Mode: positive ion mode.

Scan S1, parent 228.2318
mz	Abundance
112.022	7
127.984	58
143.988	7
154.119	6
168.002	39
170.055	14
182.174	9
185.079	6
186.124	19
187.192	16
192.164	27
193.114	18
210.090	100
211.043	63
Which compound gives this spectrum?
Ion formula probably C14H30NO+. Some main peaks are unassigned, so the spectrum may be mixed. tR 89.4 min.

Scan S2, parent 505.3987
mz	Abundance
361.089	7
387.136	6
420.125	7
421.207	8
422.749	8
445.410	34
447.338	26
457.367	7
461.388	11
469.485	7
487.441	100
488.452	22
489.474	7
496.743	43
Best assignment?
Ion formula probably C30H53N2O4+. This scan alone may not settle the call. tR 89.5 min.

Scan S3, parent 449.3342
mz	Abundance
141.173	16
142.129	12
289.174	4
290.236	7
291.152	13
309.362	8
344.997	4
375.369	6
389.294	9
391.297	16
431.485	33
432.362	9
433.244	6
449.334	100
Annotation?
Ion formula probably C26H45N2O4+. This scan alone may not settle the call. tR 89.5 min.

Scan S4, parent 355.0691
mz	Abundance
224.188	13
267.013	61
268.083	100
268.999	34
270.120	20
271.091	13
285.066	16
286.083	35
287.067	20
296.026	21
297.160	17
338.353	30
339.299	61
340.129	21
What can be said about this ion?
Reads as siloxane background ion. This scan alone may not settle the call. tR 89.5 min.

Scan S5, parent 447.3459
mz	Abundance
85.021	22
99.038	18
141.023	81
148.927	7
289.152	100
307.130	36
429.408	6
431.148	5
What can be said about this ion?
Ion formula probably C28H47O4+. This scan alone may not settle the call. Some main peaks are unassigned, so the spectrum may be mixed. tR 89.6 min.

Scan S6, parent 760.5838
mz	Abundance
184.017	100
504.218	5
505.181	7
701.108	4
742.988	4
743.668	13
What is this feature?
The ion is C42H83NO8P+. This scan alone may not settle the call. tR 89.7 min.

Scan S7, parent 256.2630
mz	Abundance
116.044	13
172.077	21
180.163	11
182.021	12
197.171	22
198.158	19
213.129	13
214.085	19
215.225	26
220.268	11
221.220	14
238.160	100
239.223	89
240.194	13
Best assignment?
Ion formula probably C16H34NO+. tR 89.7 min.

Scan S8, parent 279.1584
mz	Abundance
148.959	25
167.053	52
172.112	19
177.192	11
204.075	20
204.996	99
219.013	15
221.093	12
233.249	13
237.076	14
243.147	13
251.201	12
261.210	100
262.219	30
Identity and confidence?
The ion is C16H23O4+. This scan alone may not settle the call. Some main peaks are unassigned, so the spectrum may be mixed. tR 89.8 min.

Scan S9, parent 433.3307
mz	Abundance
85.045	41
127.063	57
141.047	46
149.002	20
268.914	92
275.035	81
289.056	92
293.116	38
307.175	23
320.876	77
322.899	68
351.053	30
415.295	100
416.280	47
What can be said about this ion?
Ion formula probably C27H45O4+. This scan alone may not settle the call. Some main peaks are unassigned, so the spectrum may be mixed. tR 89.8 min.

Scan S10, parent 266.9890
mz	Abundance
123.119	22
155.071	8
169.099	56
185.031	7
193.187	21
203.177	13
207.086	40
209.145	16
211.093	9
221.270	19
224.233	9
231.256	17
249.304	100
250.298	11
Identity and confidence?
Reads as inorganic or metal-containing ion. This scan alone may not settle the call. tR 89.9 min.

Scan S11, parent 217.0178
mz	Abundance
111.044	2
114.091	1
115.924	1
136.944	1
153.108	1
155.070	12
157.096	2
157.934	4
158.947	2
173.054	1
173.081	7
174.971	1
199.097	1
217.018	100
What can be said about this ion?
Low-mass fragments fit 111.044 C6H7O2+. No confident formula. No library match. tR 89.9 min.

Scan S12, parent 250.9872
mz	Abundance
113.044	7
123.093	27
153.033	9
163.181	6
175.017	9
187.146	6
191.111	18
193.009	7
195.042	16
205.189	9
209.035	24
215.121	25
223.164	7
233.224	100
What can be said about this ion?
Reads as inorganic or metal-containing ion. This scan alone may not settle the call. tR 89.9 min.

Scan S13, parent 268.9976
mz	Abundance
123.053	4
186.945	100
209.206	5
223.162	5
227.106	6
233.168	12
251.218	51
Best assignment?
Probably not a sample metabolite as such: salt cluster ion, C6H9O6Na4+. This scan alone may not settle the call. tR 90.0 min.

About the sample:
Sample origin: Homo sapiens
Mass spectrometer: LTQ Orbitrap Velos
This injection: method: lipidomics, positive mode; material: Calu-3 2B4 cells; time: 0 hours; treatment: MERS-CoV delta35 mutant infection
Data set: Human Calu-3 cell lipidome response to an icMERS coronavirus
